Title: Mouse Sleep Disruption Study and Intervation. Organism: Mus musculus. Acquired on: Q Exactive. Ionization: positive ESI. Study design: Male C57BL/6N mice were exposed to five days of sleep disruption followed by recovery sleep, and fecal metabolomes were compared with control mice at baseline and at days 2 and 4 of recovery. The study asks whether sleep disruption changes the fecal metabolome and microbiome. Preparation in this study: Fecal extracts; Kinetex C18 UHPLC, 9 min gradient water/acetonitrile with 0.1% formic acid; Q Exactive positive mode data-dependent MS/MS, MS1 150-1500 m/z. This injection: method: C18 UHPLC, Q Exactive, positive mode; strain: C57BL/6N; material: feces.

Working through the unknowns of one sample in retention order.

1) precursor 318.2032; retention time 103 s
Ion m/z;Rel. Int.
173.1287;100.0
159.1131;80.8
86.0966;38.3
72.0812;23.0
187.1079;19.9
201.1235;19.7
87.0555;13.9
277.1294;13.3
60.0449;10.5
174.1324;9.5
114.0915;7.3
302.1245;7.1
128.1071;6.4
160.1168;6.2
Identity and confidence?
[M+H]+ of C14H27N3O5; a weak lead is Ser-Val-Leu, CC(C)CC(NC(=O)C(NC(=O)C(N)CO)C(C)C)C(=O)O or something close to it. Likely class: Carboxylic acids and derivatives. Estimated probability 0.52.
Peak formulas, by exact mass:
60.0449 C2H6NO+
72.0812 C4H10N+
86.0966 C5H12N+
87.0555 C3H7N2O+
114.0915 C6H12NO+
128.1071 C7H14NO+
159.1131 C7H15N2O2+
173.1287 C8H17N2O2+
187.1079 C8H15N2O3+
201.1235 C9H17N2O3+
Possible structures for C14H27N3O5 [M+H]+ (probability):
Ser-Val-Ile, CCC(C)C(NC(=O)C(NC(=O)C(N)CO)C(C)C)C(=O)O (20%)
Ser-Val-Leu, CC(C)CC(NC(=O)C(NC(=O)C(N)CO)C(C)C)C(=O)O (15%)
Ser-Leu-Val, CC(C)CC(NC(=O)C(N)CO)C(=O)NC(C(=O)O)C(C)C (7%)
none of these (58%)

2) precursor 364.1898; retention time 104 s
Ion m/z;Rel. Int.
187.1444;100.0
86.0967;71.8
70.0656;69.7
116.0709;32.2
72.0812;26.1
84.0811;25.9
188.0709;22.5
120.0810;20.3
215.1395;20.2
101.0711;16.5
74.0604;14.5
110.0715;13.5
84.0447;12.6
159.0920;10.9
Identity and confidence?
[M+H]+ of C15H29N3O5S; a weak lead is Ile-Met-Thr, CCC(C)C(N)C(=O)NC(CCSC)C(=O)NC(C(=O)O)C(C)O or something close to it. Estimated probability 0.52.
Peak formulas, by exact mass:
70.0656 C4H8N+
72.0812 C4H10N+
74.0604 C3H8NO+
84.0447 C4H6NO+
84.0811 C5H10N+
86.0967 C5H12N+
101.0711 C4H9N2O+
110.0715 C5H8N3+
116.0709 C5H10NO2+
159.0920 C10H11N2+
187.1444 C9H19N2O2+
188.0709 C11H10NO2+
215.1395 C10H19N2O3+

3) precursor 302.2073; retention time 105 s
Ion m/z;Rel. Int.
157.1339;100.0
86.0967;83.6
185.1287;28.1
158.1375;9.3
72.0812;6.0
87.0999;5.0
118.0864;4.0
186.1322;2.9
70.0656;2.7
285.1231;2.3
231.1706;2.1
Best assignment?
[M+H]+ of C14H27N3O4; a weak lead is Ala-Ile-Val, CCC(C)C(NC(=O)C(C)N)C(=O)NC(C(=O)O)C(C)C or something close to it. Estimated probability 0.58.
Peak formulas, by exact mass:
72.0812 C4H10N+
86.0967 C5H12N+
118.0864 C5H12NO2+
157.1339 C8H17N2O+
185.1287 C9H17N2O2+
Possible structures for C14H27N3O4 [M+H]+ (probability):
Ala-Ile-Val, CCC(C)C(NC(=O)C(C)N)C(=O)NC(C(=O)O)C(C)C (58%)
Ala-Leu-Val, CC(C)CC(NC(=O)C(C)N)C(=O)NC(C(=O)O)C(C)C (6%)
none of these (36%)

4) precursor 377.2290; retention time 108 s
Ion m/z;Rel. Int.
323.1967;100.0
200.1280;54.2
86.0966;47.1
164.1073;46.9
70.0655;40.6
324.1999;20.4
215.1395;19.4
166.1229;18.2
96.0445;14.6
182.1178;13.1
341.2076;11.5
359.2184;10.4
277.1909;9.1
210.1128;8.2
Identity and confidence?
Likely formula C17H32N2O7 ([M+H]+, ion C17H33N2O7+). Estimated probability 0.90.
Peak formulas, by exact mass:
70.0655 C4H8N+
86.0966 C5H12N+
96.0445 C5H6NO+
164.1073 C10H14NO+
166.1229 C10H16NO+
182.1178 C10H16NO2+
200.1280 C10H18NO3+
215.1395 C10H19N2O3+
277.1909 C16H25N2O2+
323.1967 C17H27N2O4+ (loss of 3 H2O)
341.2076 C17H29N2O5+ (loss of 2 H2O)
359.2184 C17H31N2O6+ (loss of H2O)

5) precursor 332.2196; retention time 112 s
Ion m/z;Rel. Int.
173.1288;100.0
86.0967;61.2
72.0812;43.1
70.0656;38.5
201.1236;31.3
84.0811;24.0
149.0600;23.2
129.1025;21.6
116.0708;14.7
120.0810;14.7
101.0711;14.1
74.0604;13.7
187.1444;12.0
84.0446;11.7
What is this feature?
Likely formula C15H29N3O5 ([M+H]+, ion C15H30N3O5+). Estimated probability 0.96.
Peak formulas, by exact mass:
70.0656 C4H8N+
72.0812 C4H10N+
74.0604 C3H8NO+
84.0446 C4H6NO+
84.0811 C5H10N+
86.0967 C5H12N+
101.0711 C4H9N2O+
116.0708 C5H10NO2+
129.1025 C6H13N2O+
149.0600 C9H9O2+
173.1288 C8H17N2O2+
187.1444 C9H19N2O2+
201.1236 C9H17N2O3+
Possible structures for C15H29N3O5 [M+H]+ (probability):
Thr-Val-Ile, CCC(C)C(NC(=O)C(NC(=O)C(N)C(C)O)C(C)C)C(=O)O (30%)
Thr-Val-Leu, CC(C)CC(NC(=O)C(NC(=O)C(N)C(C)O)C(C)C)C(=O)O (11%)
none of these (59%)

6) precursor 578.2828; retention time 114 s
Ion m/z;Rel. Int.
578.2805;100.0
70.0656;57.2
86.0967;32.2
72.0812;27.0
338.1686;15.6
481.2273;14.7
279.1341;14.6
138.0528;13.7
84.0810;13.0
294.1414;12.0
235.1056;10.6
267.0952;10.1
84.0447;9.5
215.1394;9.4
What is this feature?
Likely formula C25H41N5O9 ([M+Na]+, ion C25H41N5NaO9+). Estimated probability 0.89.
Peak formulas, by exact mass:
70.0656 C4H8N+
72.0812 C4H10N+
84.0447 C4H6NO+
84.0810 C5H10N+
86.0967 C5H12N+
138.0528 C5H9NNaO2+
215.1394 C10H19N2O3+
235.1056 C10H16N2NaO3+
279.1341 C14H19N2O4+
578.2805 precursor

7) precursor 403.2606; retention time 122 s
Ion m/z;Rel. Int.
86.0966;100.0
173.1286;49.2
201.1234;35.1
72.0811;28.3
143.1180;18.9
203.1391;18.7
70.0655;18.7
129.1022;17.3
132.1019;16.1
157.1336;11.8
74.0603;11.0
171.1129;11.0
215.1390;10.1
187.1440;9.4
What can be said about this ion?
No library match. Tentative formulas, best first: C23H35N2O4+ (score 0.56, explains 96%). Top candidate: [M+H]+ of C23H34N2O4. Under C23H35N2O4+: main product ions: 215.1390 C10H19N2O3+, 203.1391 C9H19N2O3+, 201.1234 C9H17N2O3+, 187.1440 C9H19N2O2+, 173.1286 C8H17N2O2+, 171.1129 C8H15N2O2+, 157.1336 C8H17N2O+, 143.1180 C7H15N2O+, 132.1019 C6H14NO2+, 129.1022 C6H13N2O+, 86.0966 C5H12N+, 74.0603 C3H8NO+, 72.0811 C4H10N+, 70.0655 C4H8N+.

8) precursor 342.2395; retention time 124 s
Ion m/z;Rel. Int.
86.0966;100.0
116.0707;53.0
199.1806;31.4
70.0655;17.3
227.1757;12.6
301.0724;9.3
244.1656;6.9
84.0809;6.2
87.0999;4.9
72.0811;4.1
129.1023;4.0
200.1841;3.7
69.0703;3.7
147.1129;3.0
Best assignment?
[M+H]+ of C17H31N3O4; a weak lead is Ile-Ile-Pro, CCC(C)C(N)C(=O)NC(C(=O)N1CCCC1C(=O)O)C(C)CC or something close to it. Likely class: Carboxylic acids and derivatives. Estimated probability 0.52.
Peak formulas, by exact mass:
70.0655 C4H8N+
72.0811 C4H10N+
84.0809 C5H10N+
86.0966 C5H12N+
116.0707 C5H10NO2+
129.1023 C6H13N2O+
199.1806 C11H23N2O+
227.1757 C12H23N2O2+
244.1656 C11H22N3O3+ (loss of C6H10O)
Possible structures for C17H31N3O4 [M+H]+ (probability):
Ile-Ile-Pro, CCC(C)C(N)C(=O)NC(C(=O)N1CCCC1C(=O)O)C(C)CC (25%)
Ile-Leu-Pro, CCC(C)C(N)C(=O)NC(CC(C)C)C(=O)N1CCCC1C(=O)O (8%)
Leu-Ile-Pro, CCC(C)C(NC(=O)C(N)CC(C)C)C(=O)N1CCCC1C(=O)O (5%)
Leu-Leu-Pro, CC(C)CC(N)C(=O)NC(CC(C)C)C(=O)N1CCCC1C(=O)O (5%)
none of these (57%)

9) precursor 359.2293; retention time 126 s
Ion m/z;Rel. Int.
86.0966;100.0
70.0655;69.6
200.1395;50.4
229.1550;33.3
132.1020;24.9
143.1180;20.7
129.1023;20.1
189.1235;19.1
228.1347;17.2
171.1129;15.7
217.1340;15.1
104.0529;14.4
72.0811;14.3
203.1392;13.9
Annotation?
Likely formula C16H30N4O5 ([M+H]+, ion C16H31N4O5+). This scan alone may not settle the call. Estimated probability 0.80.
Peak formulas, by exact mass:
70.0655 C4H8N+
72.0811 C4H10N+
86.0966 C5H12N+
129.1023 C6H13N2O+
132.1020 C6H14NO2+
143.1180 C7H15N2O+
171.1129 C8H15N2O2+
189.1235 C8H17N2O3+
200.1395 C9H18N3O2+
203.1392 C9H19N2O3+
217.1340 C13H17N2O+
228.1347 C10H18N3O3+
229.1550 C11H21N2O3+
Possible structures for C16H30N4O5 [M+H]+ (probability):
Leu-Asn-Ile, CCC(C)C(NC(=O)C(CC(N)=O)NC(=O)C(N)CC(C)C)C(=O)O (13%)
Ile-Asn-Ile, CCC(C)C(N)C(=O)NC(CC(N)=O)C(=O)NC(C(=O)O)C(C)CC (8%)
Ile-Asn-Leu, CCC(C)C(N)C(=O)NC(CC(N)=O)C(=O)NC(CC(C)C)C(=O)O (5%)
Leu-Asn-Leu, CC(C)CC(N)C(=O)NC(CC(N)=O)C(=O)NC(CC(C)C)C(=O)O (4%)
none of these (70%)

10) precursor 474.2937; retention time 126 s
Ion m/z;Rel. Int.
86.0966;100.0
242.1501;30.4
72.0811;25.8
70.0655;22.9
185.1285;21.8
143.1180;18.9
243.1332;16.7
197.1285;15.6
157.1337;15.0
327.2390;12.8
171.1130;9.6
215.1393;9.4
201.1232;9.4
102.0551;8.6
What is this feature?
Best ion formula, uncertain: C21H40N5O7+. Estimated probability 0.74.
Peak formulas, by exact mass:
70.0655 C4H8N+
72.0811 C4H10N+
86.0966 C5H12N+
102.0551 C4H8NO2+
143.1180 C7H15N2O+
157.1337 C8H17N2O+
171.1130 C8H15N2O2+
185.1285 C9H17N2O2+
197.1285 C10H17N2O2+
201.1232 C9H17N2O3+
215.1393 C10H19N2O3+
242.1501 C11H20N3O3+
243.1332 C11H19N2O4+
327.2390 C16H31N4O3+

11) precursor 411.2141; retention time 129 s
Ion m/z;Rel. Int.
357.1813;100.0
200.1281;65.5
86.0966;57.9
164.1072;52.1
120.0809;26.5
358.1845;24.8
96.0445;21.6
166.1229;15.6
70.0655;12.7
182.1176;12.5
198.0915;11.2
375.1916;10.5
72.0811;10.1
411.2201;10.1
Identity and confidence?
Likely formula C20H30N2O7 ([M+H]+, ion C20H31N2O7+). This scan alone may not settle the call. Estimated probability 0.71.
Peak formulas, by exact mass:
70.0655 C4H8N+
72.0811 C4H10N+
86.0966 C5H12N+
96.0445 C5H6NO+
164.1072 C10H14NO+
166.1229 C10H16NO+
182.1176 C10H16NO2+
198.0915 C13H12NO+
200.1281 C10H18NO3+
357.1813 C20H25N2O4+ (loss of 3 H2O)
375.1916 C20H27N2O5+ (loss of 2 H2O)

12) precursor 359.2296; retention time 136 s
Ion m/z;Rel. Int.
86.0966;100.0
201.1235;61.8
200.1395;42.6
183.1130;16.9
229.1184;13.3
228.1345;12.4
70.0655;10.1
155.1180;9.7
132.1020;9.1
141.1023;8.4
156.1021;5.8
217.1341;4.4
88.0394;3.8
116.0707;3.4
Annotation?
[M+H]+ of C16H30N4O5; a weak lead is Asn-Leu-Ile, CCC(C)C(NC(=O)C(CC(C)C)NC(=O)C(N)CC(N)=O)C(=O)O or something close to it. Likely class: Polypeptides. Estimated probability 0.52.
Peak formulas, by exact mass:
70.0655 C4H8N+
86.0966 C5H12N+
132.1020 C6H14NO2+
141.1023 C7H13N2O+
155.1180 C8H15N2O+
156.1021 C8H14NO2+
183.1130 C9H15N2O2+
200.1395 C9H18N3O2+
201.1235 C9H17N2O3+
217.1341 C13H17N2O+
228.1345 C10H18N3O3+
229.1184 C10H17N2O4+

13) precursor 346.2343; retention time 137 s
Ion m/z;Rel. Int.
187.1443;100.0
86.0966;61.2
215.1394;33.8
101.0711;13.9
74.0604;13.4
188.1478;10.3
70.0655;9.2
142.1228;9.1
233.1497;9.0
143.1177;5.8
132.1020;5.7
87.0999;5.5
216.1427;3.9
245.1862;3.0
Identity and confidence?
[M+H]+ of C16H31N3O5; a weak lead is Thr-Leu-Ile, CCC(C)C(NC(=O)C(CC(C)C)NC(=O)C(N)C(C)O)C(=O)O or something close to it. Likely class: Polypeptides. Estimated probability 0.52.
Peak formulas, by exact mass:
70.0655 C4H8N+
74.0604 C3H8NO+
86.0966 C5H12N+
101.0711 C4H9N2O+
132.1020 C6H14NO2+
142.1228 C8H16NO+
143.1177 C7H15N2O+
187.1443 C9H19N2O2+
215.1394 C10H19N2O3+
233.1497 C10H21N2O4+
Possible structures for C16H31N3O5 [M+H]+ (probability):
Thr-Ile-Ile, CCC(C)C(NC(=O)C(NC(=O)C(N)C(C)O)C(C)CC)C(=O)O (13%)
Thr-Ile-Leu, CCC(C)C(NC(=O)C(N)C(C)O)C(=O)NC(CC(C)C)C(=O)O (7%)
Thr-Leu-Ile, CCC(C)C(NC(=O)C(CC(C)C)NC(=O)C(N)C(C)O)C(=O)O (5%)
none of these (75%)

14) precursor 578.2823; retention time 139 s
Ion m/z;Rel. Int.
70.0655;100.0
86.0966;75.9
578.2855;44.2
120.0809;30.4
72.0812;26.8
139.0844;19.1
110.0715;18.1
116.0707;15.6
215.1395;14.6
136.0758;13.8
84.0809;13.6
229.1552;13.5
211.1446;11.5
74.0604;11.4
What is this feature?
Likely formula C25H41N5O9 ([M+Na]+, ion C25H41N5NaO9+). This scan alone may not settle the call. Estimated probability 0.82.
Peak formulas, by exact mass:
70.0655 C4H8N+
72.0812 C4H10N+
74.0604 C3H8NO+
84.0809 C5H10N+
86.0966 C5H12N+
110.0715 C5H8N3+
116.0707 C5H10NO2+
136.0758 C8H10NO+
139.0844 C5H12N2NaO+
211.1446 C11H19N2O2+
215.1395 C10H19N2O3+
578.2855 precursor

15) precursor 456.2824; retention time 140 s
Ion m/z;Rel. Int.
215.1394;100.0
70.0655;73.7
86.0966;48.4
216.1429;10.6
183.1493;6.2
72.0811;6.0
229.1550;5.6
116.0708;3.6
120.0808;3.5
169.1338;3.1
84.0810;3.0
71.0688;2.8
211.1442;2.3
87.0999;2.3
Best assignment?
[M+H]+ of C21H37N5O6; a weak lead is CC(N)C(=O)NC(C)C(=O)N1CCCC1C(=O)NC(C(=O)NC(C(=O)O)C(C)C)C(C)C or something close to it. Estimated probability 0.50.
Peak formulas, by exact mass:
70.0655 C4H8N+
72.0811 C4H10N+
86.0966 C5H12N+
183.1493 C10H19N2O+
215.1394 C10H19N2O3+
229.1550 C11H21N2O3+

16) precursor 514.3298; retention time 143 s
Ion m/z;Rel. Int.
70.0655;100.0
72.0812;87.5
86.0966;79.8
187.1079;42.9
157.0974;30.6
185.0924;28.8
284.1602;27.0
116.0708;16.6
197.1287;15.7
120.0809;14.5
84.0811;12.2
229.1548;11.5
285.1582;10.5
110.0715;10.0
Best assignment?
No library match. No confident formula. Small ions: 116.0708 C5H10NO2+, 86.0966 C5H12N+, 84.0811 C5H10N+, 72.0812 C4H10N+, 70.0655 C4H8N+. Possible markers: 86.0966 (leucine or isoleucine immonium), 70.0655 (proline immonium).

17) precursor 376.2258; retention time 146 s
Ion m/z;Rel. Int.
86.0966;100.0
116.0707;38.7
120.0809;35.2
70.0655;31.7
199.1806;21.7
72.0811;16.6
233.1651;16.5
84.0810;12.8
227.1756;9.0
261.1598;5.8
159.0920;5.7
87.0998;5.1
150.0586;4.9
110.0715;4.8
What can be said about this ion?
[M+H]+ of C20H29N3O4; a weak lead is Leu-Phe-Pro, CC(C)CC(N)C(=O)NC(Cc1ccccc1)C(=O)N1CCCC1C(=O)O or something close to it. Estimated probability 0.52.
Peak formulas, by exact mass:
70.0655 C4H8N+
72.0811 C4H10N+
84.0810 C5H10N+
86.0966 C5H12N+
110.0715 C5H8N3+
116.0707 C5H10NO2+
159.0920 C10H11N2+
199.1806 C11H23N2O+
227.1756 C12H23N2O2+
233.1651 C14H21N2O+
261.1598 C15H21N2O2+
Possible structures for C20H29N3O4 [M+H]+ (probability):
Leu-Phe-Pro, CC(C)CC(N)C(=O)NC(Cc1ccccc1)C(=O)N1CCCC1C(=O)O (24%)
Ile-Phe-Pro, CCC(C)C(N)C(=O)NC(Cc1ccccc1)C(=O)N1CCCC1C(=O)O (9%)
Phe-Leu-Pro, CC(C)CC(NC(=O)C(N)Cc1ccccc1)C(=O)N1CCCC1C(=O)O (4%)
Phe-Ile-Pro, CCC(C)C(NC(=O)C(N)Cc1ccccc1)C(=O)N1CCCC1C(=O)O (4%)
none of these (59%)

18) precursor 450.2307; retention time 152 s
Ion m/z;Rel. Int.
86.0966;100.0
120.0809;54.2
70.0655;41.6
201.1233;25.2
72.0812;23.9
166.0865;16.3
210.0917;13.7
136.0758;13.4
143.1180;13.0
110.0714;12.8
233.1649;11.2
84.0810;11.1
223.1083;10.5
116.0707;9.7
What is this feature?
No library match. No confident formula. Small ions: 116.0707 C5H10NO2+, 86.0966 C5H12N+, 84.0810 C5H10N+, 72.0812 C4H10N+, 70.0655 C4H8N+. Possible markers: 86.0966 (leucine or isoleucine immonium), 70.0655 (proline immonium).

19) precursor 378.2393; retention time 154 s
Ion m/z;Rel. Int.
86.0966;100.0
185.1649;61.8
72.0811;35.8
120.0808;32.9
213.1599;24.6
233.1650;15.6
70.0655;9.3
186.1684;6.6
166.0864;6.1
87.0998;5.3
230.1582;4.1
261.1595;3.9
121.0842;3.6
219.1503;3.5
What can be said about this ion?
[M+H]+ of C20H31N3O4; a weak lead is Val-Ile-Phe, CCC(C)C(NC(=O)C(N)C(C)C)C(=O)NC(Cc1ccccc1)C(=O)O or something close to it. Likely class: Polypeptides. Estimated probability 0.52.
Peak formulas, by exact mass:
70.0655 C4H8N+
72.0811 C4H10N+
86.0966 C5H12N+
166.0864 C9H12NO2+
185.1649 C10H21N2O+
213.1599 C11H21N2O2+
233.1650 C14H21N2O+
Possible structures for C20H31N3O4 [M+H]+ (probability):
Val-Leu-Phe, CC(C)CC(NC(=O)C(N)C(C)C)C(=O)NC(Cc1ccccc1)C(=O)O (19%)
Val-Ile-Phe, CCC(C)C(NC(=O)C(N)C(C)C)C(=O)NC(Cc1ccccc1)C(=O)O (8%)
none of these (73%)

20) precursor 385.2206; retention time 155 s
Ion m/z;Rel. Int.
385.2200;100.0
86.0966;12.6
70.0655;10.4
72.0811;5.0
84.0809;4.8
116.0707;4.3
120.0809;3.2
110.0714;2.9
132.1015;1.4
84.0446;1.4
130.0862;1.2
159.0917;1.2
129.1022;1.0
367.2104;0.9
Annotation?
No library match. Tentative formulas, best first: C16H29N6O5+ (score 0.17, explains 100%). Small ions: 159.0917 C10H11N2+, 116.0707 C5H10NO2+, 86.0966 C5H12N+, 84.0809 C5H10N+, 84.0446 C4H6NO+, 72.0811 C4H10N+, 70.0655 C4H8N+. Possible markers: 86.0966 (leucine or isoleucine immonium), 84.0809 (lysine or pipecolate immonium), 70.0655 (proline immonium).

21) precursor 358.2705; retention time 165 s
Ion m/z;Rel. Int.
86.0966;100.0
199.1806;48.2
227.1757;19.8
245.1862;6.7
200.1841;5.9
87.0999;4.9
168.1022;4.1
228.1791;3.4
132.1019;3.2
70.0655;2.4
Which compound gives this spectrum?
Likely formula C18H35N3O4 ([M+H]+, ion C18H36N3O4+). Estimated probability 0.99.
Peak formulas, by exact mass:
86.0966 C5H12N+
168.1022 C9H14NO2+
199.1806 C11H23N2O+
227.1757 C12H23N2O2+
245.1862 C12H25N2O3+
Possible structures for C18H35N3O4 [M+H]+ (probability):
Leu-leu-leu, CC(C)CC(N)C(=O)NC(CC(C)C)C(=O)NC(CC(C)C)C(=O)O (15%)
Ile-Ile-Ile, CCC(C)C(N)C(=O)NC(C(=O)NC(C(=O)O)C(C)CC)C(C)CC (4%)
none of these (81%)

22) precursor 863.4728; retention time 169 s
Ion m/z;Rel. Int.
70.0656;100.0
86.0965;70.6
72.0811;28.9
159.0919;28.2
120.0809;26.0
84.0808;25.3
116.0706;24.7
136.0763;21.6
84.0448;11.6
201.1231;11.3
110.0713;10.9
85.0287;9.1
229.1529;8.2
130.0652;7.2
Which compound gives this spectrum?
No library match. No confident formula. Small ions: 159.0919 C10H11N2+, 136.0763 C8H10NO+, 130.0652 C9H8N+, 116.0706 C5H10NO2+, 86.0965 C5H12N+, 85.0287 C4H5O2+, 84.0808 C5H10N+, 84.0448 C4H6NO+, 72.0811 C4H10N+, 70.0656 C4H8N+. Possible markers: 159.0919 (tryptophan immonium), 136.0763 (tyrosine immonium), 86.0965 (leucine or isoleucine immonium).

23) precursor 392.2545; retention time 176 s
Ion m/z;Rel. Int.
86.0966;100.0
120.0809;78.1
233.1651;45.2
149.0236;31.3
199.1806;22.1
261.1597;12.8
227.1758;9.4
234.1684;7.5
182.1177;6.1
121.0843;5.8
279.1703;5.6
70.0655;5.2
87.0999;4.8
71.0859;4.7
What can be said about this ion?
[M+H]+ of C21H33N3O4; a weak lead is Leu-Phe-Ile, CCC(C)C(NC(=O)C(Cc1ccccc1)NC(=O)C(N)CC(C)C)C(=O)O or something close to it. Estimated probability 0.53.
Peak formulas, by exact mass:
70.0655 C4H8N+
71.0859 C5H11+
86.0966 C5H12N+
149.0236 C8H5O3+
182.1177 C10H16NO2+
199.1806 C11H23N2O+
227.1758 C12H23N2O2+
233.1651 C14H21N2O+
261.1597 C15H21N2O2+
279.1703 C15H23N2O3+
Possible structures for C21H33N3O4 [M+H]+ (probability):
Ile-Phe-Ile, CCC(C)C(N)C(=O)NC(Cc1ccccc1)C(=O)NC(C(=O)O)C(C)CC (9%)
Leu-Phe-Ile, CCC(C)C(NC(=O)C(Cc1ccccc1)NC(=O)C(N)CC(C)C)C(=O)O (7%)
Leu-Phe-Leu, CC(C)CC(N)C(=O)NC(Cc1ccccc1)C(=O)NC(CC(C)C)C(=O)O (5%)
Ile-Phe-Leu, CCC(C)C(N)C(=O)NC(Cc1ccccc1)C(=O)NC(CC(C)C)C(=O)O (3%)
none of these (76%)

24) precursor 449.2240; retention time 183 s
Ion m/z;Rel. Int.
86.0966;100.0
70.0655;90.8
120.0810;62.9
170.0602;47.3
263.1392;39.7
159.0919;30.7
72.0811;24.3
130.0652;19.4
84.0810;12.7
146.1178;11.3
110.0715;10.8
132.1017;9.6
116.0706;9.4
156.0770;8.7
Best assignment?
Likely formula C22H32N4O4S ([M+H]+, ion C22H33N4O4S+). This scan alone may not settle the call. Estimated probability 0.77.
Peak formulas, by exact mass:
70.0655 C4H8N+
72.0811 C4H10N+
84.0810 C5H10N+
86.0966 C5H12N+
110.0715 C5H8N3+
116.0706 C5H10NO2+
130.0652 C9H8N+
132.1017 C6H14NO2+
146.1178 C7H16NO2+
156.0770 C6H10N3O2+
159.0919 C10H11N2+
263.1392 C14H19N2O3+

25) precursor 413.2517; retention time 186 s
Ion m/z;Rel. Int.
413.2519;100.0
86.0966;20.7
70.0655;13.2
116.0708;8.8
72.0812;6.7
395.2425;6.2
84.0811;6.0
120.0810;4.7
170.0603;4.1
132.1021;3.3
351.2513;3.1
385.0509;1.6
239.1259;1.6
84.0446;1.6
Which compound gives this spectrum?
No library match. No confident formula. Precursor loses H2O to 395.2425. Small ions: 116.0708 C5H10NO2+, 86.0966 C5H12N+, 84.0811 C5H10N+, 84.0446 C4H6NO+, 72.0812 C4H10N+, 70.0655 C4H8N+. Possible markers: 86.0966 (leucine or isoleucine immonium), 84.0811 (lysine or pipecolate immonium), 70.0655 (proline immonium).

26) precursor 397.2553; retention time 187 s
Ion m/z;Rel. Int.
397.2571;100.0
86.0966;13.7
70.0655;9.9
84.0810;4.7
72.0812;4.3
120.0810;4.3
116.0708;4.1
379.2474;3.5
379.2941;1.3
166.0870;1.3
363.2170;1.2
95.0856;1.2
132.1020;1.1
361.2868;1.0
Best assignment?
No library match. No confident formula. Small ions: 116.0708 C5H10NO2+, 95.0856 C7H11+, 86.0966 C5H12N+, 84.0810 C5H10N+, 72.0812 C4H10N+, 70.0655 C4H8N+. Possible markers: 86.0966 (leucine or isoleucine immonium), 84.0810 (lysine or pipecolate immonium), 70.0655 (proline immonium).

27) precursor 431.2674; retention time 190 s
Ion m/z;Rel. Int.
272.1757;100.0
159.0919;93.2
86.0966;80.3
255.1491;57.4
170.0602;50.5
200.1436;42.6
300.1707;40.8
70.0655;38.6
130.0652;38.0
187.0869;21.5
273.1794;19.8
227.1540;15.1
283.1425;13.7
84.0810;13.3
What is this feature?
[M+H]+ of C23H34N4O4; a weak lead is CCC(C)C(NC(=O)C(N)Cc1c[nH]c2ccccc12)C(=O)NC(CC(C)C)C(=O)O or something close to it. Estimated probability 0.52.
Peak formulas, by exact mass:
70.0655 C4H8N+
84.0810 C5H10N+
86.0966 C5H12N+
130.0652 C9H8N+
159.0919 C10H11N2+
170.0602 C11H8NO+
187.0869 C11H11N2O+
200.1436 C14H18N+
227.1540 C15H19N2+
255.1491 C16H19N2O+
272.1757 C16H22N3O+
300.1707 C17H22N3O2+
Possible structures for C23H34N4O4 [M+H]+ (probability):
CCC(C)C(NC(=O)C(N)Cc1c[nH]c2ccccc12)C(=O)NC(CC(C)C)C(=O)O (13%)
CCC(C)C(NC(=O)C(CC(C)C)NC(=O)C(N)Cc1c[nH]c2ccccc12)C(=O)O (11%)
CCC(C)C(NC(=O)C(NC(=O)C(N)Cc1c[nH]c2ccccc12)C(C)CC)C(=O)O (9%)
CC(C)CC(NC(=O)C(CC(C)C)NC(=O)C(N)Cc1c[nH]c2ccccc12)C(=O)O (9%)
none of these (58%)

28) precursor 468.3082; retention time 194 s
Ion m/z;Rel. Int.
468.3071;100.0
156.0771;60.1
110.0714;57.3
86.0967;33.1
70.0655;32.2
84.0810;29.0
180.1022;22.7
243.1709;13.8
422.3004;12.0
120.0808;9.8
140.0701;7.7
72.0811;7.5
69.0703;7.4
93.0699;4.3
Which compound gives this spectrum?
Best ion formula, uncertain: C24H42N3O6+. This scan alone may not settle the call. Estimated probability 0.67.
Peak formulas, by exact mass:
69.0703 C5H9+
70.0655 C4H8N+
72.0811 C4H10N+
84.0810 C5H10N+
86.0967 C5H12N+
93.0699 C7H9+
110.0714 C5H8N3+
140.0701 C7H10NO2+
156.0771 C6H10N3O2+
180.1022 C10H14NO2+
243.1709 C12H23N2O3+
422.3004 C23H40N3O4+ (loss of CH2O2)
468.3071 precursor

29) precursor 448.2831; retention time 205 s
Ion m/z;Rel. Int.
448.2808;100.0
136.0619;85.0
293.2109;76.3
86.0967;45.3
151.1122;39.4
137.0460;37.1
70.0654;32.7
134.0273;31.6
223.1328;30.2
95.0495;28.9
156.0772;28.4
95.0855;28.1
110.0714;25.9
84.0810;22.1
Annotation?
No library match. No confident formula. Small ions: 151.1122 C10H15O+, 95.0855 C7H11+, 95.0495 C6H7O+, 86.0967 C5H12N+, 84.0810 C5H10N+, 70.0654 C4H8N+. Possible markers: 86.0967 (leucine or isoleucine immonium), 84.0810 (lysine or pipecolate immonium), 70.0654 (proline immonium).
